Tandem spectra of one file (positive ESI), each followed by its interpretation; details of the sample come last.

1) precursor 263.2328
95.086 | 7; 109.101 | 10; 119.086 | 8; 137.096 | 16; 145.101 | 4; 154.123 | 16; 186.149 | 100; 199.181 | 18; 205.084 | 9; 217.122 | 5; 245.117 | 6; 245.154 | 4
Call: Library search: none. Formula: undetermined. Elutes at 353 s.

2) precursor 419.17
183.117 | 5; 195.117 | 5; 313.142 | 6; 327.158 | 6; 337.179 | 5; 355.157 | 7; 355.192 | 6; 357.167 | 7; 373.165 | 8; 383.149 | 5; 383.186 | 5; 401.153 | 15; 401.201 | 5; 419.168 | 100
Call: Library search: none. Formula: undetermined. Elutes at 353 s.

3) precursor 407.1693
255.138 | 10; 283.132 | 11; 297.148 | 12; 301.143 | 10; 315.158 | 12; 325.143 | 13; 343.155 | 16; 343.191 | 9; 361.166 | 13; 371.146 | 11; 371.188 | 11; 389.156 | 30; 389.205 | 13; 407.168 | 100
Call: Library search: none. Formula: undetermined. Elutes at 355 s.

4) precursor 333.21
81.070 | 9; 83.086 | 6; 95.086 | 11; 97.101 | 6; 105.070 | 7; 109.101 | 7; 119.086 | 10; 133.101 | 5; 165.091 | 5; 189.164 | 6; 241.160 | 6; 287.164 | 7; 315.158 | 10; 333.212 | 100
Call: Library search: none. Formula: undetermined. Fragments with one fitting formula: 133.101 C10H13+, 119.086 C9H11+, 109.101 C8H13+, 105.070 C8H9+, 97.101 C7H13+, 95.086 C7H11+, 83.086 C6H11+, 81.070 C6H9+. Elutes at 356 s.

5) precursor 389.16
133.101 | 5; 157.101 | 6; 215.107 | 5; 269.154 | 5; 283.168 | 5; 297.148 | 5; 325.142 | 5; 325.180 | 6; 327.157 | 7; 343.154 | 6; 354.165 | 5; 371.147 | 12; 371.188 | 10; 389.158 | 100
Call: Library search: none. Formula: undetermined. Fragments with one fitting formula: 157.101 C12H13+, 133.101 C10H13+. Elutes at 358 s.

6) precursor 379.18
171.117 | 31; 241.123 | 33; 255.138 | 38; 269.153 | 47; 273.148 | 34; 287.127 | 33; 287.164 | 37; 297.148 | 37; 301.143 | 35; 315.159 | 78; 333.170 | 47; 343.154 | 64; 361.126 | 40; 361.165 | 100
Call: Probably not a sample metabolite as such: calcium adduct ion, CaC16H34NO4Cl+. Elutes at 359 s.

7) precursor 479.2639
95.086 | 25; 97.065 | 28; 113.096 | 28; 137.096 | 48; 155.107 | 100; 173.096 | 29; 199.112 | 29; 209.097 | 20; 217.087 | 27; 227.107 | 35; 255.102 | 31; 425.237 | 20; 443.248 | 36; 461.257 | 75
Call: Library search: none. Formula: undetermined. Fragments with one fitting formula: 155.107 C9H15O2+, 137.096 C9H13O+, 113.096 C7H13O+, 97.065 C6H9O+, 95.086 C7H11+. Elutes at 362 s.

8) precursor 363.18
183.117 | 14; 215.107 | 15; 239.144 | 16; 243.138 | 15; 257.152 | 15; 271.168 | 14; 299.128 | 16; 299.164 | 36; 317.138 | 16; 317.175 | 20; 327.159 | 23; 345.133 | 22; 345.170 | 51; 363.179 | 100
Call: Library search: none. Formula: undetermined. Elutes at 362 s.

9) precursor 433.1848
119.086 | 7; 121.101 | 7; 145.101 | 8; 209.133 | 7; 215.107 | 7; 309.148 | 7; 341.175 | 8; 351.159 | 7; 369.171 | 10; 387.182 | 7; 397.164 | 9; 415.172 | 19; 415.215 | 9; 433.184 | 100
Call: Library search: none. Formula: undetermined. Fragments with one fitting formula: 145.101 C11H13+, 121.101 C9H13+, 119.086 C9H11+. Elutes at 362 s.

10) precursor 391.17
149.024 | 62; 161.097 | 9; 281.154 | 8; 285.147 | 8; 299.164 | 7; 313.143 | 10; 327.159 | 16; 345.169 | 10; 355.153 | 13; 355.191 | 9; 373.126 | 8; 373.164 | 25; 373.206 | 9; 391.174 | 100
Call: Probably not a sample metabolite as such: calcium adduct ion, CaC16H33NO5S+. Elutes at 363 s.

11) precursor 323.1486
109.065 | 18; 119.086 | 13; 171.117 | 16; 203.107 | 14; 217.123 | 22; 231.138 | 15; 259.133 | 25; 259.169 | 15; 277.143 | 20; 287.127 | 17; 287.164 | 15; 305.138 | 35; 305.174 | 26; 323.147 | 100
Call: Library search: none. Formula: undetermined. Fragments with one fitting formula: 171.117 C13H15+, 119.086 C9H11+, 109.065 C7H9O+. Elutes at 365 s.

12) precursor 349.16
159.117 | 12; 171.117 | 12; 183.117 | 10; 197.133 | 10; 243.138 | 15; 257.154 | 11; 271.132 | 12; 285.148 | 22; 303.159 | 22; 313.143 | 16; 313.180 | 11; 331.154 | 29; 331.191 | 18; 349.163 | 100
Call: Probably not a sample metabolite as such: calcium adduct ion, CaC14H31NO4S+. Elutes at 365 s.

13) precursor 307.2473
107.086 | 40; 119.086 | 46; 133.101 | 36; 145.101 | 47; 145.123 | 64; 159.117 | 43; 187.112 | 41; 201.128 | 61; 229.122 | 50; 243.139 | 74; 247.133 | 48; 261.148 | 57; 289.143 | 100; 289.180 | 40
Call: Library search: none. Formula: undetermined. Fragments with one fitting formula: 145.123 C8H17O2+, 133.101 C10H13+, 119.086 C9H11+, 107.086 C8H11+. Elutes at 366 s.

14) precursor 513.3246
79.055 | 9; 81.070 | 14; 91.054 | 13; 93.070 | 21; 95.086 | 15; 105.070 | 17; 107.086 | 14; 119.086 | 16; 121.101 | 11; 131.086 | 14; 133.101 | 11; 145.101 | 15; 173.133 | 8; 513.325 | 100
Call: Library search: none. Formula: undetermined. Fragments with one fitting formula: 173.133 C13H17+, 145.101 C11H13+, 133.101 C10H13+, 131.086 C10H11+, 121.101 C9H13+, 119.086 C9H11+, 107.086 C8H11+, 105.070 C8H9+, 95.086 C7H11+, 93.070 C7H9+, 91.054 C7H7+, 81.070 C6H9+, 79.055 C6H7+. Commonly read as 91.054 (benzyl or tropylium), though other structures fit. Elutes at 367 s.

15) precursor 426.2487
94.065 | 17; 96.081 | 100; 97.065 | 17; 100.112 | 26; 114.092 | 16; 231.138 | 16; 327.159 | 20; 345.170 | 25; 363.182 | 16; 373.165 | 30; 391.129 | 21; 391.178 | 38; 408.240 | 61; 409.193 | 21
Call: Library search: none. Formula: undetermined. Fragments with one fitting formula: 114.092 C6H12NO+, 100.112 C6H14N+, 97.065 C6H9O+, 96.081 C6H10N+, 94.065 C6H8N+. Elutes at 369 s.

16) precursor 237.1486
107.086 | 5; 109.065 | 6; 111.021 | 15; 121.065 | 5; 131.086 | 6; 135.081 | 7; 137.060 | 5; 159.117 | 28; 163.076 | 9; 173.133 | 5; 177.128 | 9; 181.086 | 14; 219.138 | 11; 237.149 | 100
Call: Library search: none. Formula: undetermined. Fragments with one fitting formula: 173.133 C13H17+, 159.117 C12H15+, 137.060 C8H9O2+, 135.081 C9H11O+, 131.086 C10H11+, 121.065 C8H9O+, 109.065 C7H9O+, 107.086 C8H11+. Elutes at 373 s.

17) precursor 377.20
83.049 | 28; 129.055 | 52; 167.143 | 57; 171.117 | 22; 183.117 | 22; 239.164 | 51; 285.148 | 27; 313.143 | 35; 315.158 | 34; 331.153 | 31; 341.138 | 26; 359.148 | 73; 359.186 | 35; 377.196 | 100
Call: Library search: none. Formula: undetermined. Fragments with one fitting formula: 171.117 C13H15+, 167.143 C11H19O+, 129.055 C6H9O3+, 83.049 C5H7O+. Elutes at 374 s.

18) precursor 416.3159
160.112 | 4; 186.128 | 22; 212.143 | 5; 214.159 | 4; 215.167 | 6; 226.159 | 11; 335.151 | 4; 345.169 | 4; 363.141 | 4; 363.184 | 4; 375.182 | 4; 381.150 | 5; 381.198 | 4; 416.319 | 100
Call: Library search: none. Formula: undetermined. Fragments with one fitting formula: 160.112 C11H14N+. Elutes at 375 s.

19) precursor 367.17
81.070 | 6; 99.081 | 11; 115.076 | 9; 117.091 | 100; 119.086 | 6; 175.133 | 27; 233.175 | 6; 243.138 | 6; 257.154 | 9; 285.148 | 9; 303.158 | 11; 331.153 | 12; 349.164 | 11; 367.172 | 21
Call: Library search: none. Formula: undetermined. Fragments with one fitting formula: 119.086 C9H11+, 117.091 C6H13O2+, 115.076 C6H11O2+, 99.081 C6H11O+, 81.070 C6H9+. Elutes at 376 s.

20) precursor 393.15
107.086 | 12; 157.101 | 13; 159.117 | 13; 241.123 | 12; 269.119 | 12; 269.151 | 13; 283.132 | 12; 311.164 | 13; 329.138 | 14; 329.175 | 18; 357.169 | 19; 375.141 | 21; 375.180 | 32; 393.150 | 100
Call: Probably not a sample metabolite as such: calcium adduct ion, CaC15H31NO6S+. Elutes at 377 s.

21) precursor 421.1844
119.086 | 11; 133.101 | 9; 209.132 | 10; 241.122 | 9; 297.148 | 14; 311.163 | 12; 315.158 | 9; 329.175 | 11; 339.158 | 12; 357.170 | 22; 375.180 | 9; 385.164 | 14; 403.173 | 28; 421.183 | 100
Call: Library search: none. Formula: undetermined. Fragments with one fitting formula: 133.101 C10H13+, 119.086 C9H11+. Elutes at 377 s.

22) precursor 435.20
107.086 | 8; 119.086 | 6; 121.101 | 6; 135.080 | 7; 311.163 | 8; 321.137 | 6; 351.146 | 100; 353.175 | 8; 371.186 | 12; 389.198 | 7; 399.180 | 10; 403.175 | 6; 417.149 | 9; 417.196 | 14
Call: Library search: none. Formula: undetermined. Fragments with one fitting formula: 135.080 C9H11O+, 121.101 C9H13+, 119.086 C9H11+, 107.086 C8H11+. Elutes at 379 s.

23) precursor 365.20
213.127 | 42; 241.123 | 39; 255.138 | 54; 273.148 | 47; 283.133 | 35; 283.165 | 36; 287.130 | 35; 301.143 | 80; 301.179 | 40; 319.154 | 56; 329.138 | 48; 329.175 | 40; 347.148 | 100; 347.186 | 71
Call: Probably not a sample metabolite as such: calcium adduct ion, CaC16H36NO3Cl+. Elutes at 379 s.

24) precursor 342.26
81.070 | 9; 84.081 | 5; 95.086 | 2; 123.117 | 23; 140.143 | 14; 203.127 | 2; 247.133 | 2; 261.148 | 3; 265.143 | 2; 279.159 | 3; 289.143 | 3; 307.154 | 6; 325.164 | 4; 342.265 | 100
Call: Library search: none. Formula: undetermined. Fragments with one fitting formula: 140.143 C9H18N+, 123.117 C9H15+, 95.086 C7H11+, 84.081 C5H10N+, 81.070 C6H9+. Commonly read as 84.081 (lysine or pipecolate immonium), though other structures fit. Elutes at 381 s.

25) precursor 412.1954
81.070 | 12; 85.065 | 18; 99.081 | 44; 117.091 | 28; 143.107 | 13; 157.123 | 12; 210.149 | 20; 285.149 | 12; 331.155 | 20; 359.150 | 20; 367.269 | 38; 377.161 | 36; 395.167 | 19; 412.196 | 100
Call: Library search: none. Formula: undetermined. Fragments with one fitting formula: 157.123 C9H17O2+, 143.107 C8H15O2+, 117.091 C6H13O2+, 99.081 C6H11O+, 85.065 C5H9O+, 81.070 C6H9+. Elutes at 383 s.

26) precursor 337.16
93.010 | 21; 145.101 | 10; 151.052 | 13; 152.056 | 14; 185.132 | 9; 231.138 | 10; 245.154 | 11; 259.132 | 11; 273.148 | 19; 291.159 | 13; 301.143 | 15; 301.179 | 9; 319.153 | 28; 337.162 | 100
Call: Probably not a sample metabolite as such: calcium adduct ion, CaC13H31NO4S+. Elutes at 385 s.

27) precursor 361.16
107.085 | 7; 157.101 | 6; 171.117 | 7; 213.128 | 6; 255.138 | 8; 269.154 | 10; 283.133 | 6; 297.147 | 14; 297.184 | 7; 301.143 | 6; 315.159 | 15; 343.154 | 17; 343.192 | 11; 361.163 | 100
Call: Probably not a sample metabolite as such: calcium adduct ion, CaC15H31NO4S+. Elutes at 386 s.

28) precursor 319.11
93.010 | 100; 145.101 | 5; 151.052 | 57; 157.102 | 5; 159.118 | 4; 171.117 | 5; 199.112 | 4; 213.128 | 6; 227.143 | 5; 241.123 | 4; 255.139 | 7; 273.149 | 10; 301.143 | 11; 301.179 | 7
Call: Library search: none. Formula: undetermined. Fragments with one fitting formula: 171.117 C13H15+, 157.102 C12H13+, 145.101 C11H13+. Elutes at 386 s.

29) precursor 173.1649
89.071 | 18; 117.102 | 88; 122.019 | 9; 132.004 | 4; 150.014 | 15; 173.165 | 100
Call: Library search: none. Formula: undetermined. Fragments with one fitting formula: 117.102 C5H13N2O+, 89.071 C3H9N2O+. Elutes at 389 s.

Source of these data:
Source given for the study: environmental samples
Acquired on: Q Exactive
Extract: PPL solid phase extraction
Material: coral reef seawater dissolved organic matter
Setting: coral reef
Study: Coral Reef DOM - HRAMP
